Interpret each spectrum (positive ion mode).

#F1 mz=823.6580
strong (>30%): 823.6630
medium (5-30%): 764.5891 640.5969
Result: Tentative composition C46H93N2NaO6P+. A better scan would help confirm this. Retention time: 496 s.

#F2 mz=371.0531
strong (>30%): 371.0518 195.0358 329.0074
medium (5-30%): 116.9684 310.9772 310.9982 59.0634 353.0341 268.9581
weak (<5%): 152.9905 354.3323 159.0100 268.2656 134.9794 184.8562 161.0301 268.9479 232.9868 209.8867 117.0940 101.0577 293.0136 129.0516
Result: Likely metal adduct ion. A better scan would help confirm this. Retention time: 496 s.

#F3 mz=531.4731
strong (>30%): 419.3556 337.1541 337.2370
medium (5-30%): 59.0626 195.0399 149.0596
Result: Tentative composition C35H63O3+. A better scan would help confirm this. Retention time: 497 s.

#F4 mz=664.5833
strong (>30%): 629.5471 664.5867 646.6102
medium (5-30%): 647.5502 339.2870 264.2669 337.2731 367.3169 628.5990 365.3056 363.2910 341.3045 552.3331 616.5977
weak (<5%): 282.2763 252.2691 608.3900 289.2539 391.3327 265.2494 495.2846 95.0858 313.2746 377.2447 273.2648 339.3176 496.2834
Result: Composition C41H78NO5+; not identified further. A better scan would help confirm this. Retention time: 498 s.

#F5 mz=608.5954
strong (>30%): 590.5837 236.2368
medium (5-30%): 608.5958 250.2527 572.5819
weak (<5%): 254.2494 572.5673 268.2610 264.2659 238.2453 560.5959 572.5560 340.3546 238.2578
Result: Tentative composition C39H78NO3+. This spectrum alone may not be enough to confirm it. Retention time: 502 s.

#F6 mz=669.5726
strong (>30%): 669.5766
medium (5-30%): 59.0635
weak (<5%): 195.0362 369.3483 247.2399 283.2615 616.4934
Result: Tentative composition C39H77N2O6+. Another ion of the same compound would help confirm this. Retention time: 502 s.

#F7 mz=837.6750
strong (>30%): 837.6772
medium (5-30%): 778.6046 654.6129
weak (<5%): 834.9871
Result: Composition C47H95N2NaO6P+; not identified further. A better scan would help confirm this. Retention time: 505 s.

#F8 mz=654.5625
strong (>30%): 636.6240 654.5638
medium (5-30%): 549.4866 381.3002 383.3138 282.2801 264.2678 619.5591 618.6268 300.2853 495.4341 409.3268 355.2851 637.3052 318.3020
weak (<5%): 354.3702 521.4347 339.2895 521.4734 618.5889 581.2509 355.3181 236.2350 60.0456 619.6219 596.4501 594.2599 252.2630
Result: Tentative composition C39H76NO6+. A better scan would help confirm this. Retention time: 512 s.

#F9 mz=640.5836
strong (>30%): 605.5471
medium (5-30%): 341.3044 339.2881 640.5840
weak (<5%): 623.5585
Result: Composition C39H78NO5+; not identified further. Retention time: 514 s.

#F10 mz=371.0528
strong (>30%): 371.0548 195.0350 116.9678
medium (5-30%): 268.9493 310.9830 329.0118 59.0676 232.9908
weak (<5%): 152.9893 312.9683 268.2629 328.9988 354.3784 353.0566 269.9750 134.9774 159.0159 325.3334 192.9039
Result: Likely metal adduct ion. A better scan would help confirm this. Retention time: 519 s.

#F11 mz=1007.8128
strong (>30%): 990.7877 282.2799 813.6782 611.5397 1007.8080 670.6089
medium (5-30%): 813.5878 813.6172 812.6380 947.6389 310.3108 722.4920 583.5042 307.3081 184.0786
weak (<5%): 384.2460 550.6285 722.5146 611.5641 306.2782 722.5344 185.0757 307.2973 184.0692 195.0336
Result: Tentative composition C59H112N2O8P+. Retention time: 521 s.
Peak formulas, by exact mass: 282.2799 C18H36NO+; 310.3108 C20H40NO+; 722.4920 C41H71O8P+•; 812.6380 C46H89N2O7P+•; 813.6172 C45H86N2O8P+; 990.7877 C59H109NO8P+ (NH3 lost); 1007.8080 precursor
Candidates for C59H108NO8P [M+NH4]+, with the chance of each: CCCCCC=CCC=CCC=CCC=CCCCC(=O)OC(COC=CCCCCCCCCCCCCCCCC)COP(=O)(O)OCCNC(=O)CCCCCCCCCCCCCCC (27%); CCC=CCC=CCC=CCC=CCC=CCCCCCCCCCCCCCCCCCCCCCC(=O)OCC(O)COP(=O)(O)OCCNC(=O)CCCCCCCCCCCCCCC (7%); something else (66%)

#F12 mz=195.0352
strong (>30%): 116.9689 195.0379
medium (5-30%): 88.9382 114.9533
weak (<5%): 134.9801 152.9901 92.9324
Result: Likely inorganic or metal-containing ion. Retention time: 522 s.

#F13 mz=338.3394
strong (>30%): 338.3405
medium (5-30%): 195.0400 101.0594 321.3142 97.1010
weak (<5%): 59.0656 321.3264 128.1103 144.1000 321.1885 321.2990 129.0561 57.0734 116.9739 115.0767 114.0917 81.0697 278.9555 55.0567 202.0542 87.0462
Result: Composition C22H44NO+; not identified further. A better scan would help confirm this. Retention time: 522 s.

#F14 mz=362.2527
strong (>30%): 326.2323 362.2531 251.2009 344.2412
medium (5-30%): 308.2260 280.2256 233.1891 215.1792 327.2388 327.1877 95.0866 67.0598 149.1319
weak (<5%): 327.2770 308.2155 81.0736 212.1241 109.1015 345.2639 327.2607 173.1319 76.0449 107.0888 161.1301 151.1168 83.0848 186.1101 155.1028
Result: Small ions: 149.1319 C11H17+, 95.0866 C7H11+. Retention time: 522 s.

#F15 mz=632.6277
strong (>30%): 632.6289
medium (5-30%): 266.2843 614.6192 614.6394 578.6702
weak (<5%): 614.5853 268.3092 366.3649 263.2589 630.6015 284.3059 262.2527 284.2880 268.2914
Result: Likely inorganic or metal-containing ion. Retention time: 523 s.

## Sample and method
Species: Homo sapiens
Study design: Serum from breast cancer patients was profiled by untargeted metabolomics and lipidomics before and after 3 months of aromatase inhibitor therapy. Half of the patients stopped treatment within 6 months because of arthralgia; the other half stayed on therapy for at least 24 months without significant arthralgia. The aim is to find the effects of therapy and profile changes linked to symptoms.
Clinical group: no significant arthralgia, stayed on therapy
Method: positive mode
Time: 3 months
Material: serum
Treatment: aromatase inhibitor therapy
Title: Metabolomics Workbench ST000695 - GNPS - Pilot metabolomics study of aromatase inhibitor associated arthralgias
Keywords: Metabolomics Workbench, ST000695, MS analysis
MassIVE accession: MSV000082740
